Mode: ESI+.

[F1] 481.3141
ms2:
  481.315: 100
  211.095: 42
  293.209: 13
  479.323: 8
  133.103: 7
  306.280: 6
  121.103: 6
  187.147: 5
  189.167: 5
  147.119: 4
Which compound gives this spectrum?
Fragments with one fitting formula: 133.103 C10H13+, 121.103 C9H13+. Retention time: 394 s.

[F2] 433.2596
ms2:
  147.045: 100  # C9H7O2+
  165.056: 32  # C9H9O3+
  356.124: 30
  251.203: 12  # C16H27O2+
  357.124: 12
  215.181: 10  # C16H23+
  148.049: 9
  95.087: 9
  300.060: 8
  109.103: 8  # C8H13+
What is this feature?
Likely formula C25H36O6 ([M+H]+, ion C25H37O6+). Retention time: 405 s.

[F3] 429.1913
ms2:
  355.118: 100  # C20H19O6+ (loss of C4H10O)
  356.121: 23
  299.056: 19  # C16H11O6+
  337.108: 13
Which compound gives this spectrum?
Tentatively garcinone D, COc1c(O)cc2oc3cc(O)c(CC=C(C)C)c(O)c3c(=O)c2c1CCC(C)(C)O or a related isomer (C24H28O7, [M+H]+). Retention time: 408 s.
Ranked candidates for C24H28O7 [M+H]+: garcinone D, COc1c(O)cc2oc3cc(O)c(CC=C(C)C)c(O)c3c(=O)c2c1CCC(C)(C)O 5%; 3-Isomangostin, COc1c(O)cc2oc3cc4c(c(O)c3c(=O)c2c1CCC(C)(C)O)CCC(C)(C)O4 3%; Cratoxylone, COc1c(O)cc2oc3cc(O)c(CCC(C)(C)O)c(O)c3c(=O)c2c1CC=C(C)C 3%; none of these 89%

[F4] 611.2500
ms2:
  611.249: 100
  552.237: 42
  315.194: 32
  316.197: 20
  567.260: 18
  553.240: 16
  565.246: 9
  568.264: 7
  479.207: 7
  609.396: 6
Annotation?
Mass differences fit CO2 to 567.260, CH2O2 to 565.246, C5H8O4 to 479.207. Tentative formulas, best first: C32H34F3N4O5+, score 0.22. Retention time: 416 s.

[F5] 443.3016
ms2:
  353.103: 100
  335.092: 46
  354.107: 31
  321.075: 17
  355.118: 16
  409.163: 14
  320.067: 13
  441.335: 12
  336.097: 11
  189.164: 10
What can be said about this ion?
Unassigned. Retention time: 418 s.

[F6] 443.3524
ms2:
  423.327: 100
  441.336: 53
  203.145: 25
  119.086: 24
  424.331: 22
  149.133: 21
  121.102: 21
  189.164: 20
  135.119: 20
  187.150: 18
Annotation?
Tentative composition C29H47O3+. Retention time: 422 s.

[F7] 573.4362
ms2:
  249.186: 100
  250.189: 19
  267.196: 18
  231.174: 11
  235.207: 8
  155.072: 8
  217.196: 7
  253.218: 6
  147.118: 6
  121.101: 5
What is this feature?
Fragments with one fitting formula: 155.072 C8H11O3+, 147.118 C11H15+. Retention time: 426 s.

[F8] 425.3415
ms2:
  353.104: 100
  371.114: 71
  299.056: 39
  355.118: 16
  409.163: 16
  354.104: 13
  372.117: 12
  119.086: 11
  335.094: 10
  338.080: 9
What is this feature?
Tentative composition C29H45O2+. This scan alone may not settle the call. Much of the strong signal is not assigned to this ion. Retention time: 427 s.

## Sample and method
Source given for the study: food metagenome
MS platform: maXis
Method: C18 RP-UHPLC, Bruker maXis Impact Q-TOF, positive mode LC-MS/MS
Extract: ethanol
Material: food and beverage
Data set: Global Foodomics dataset 3500
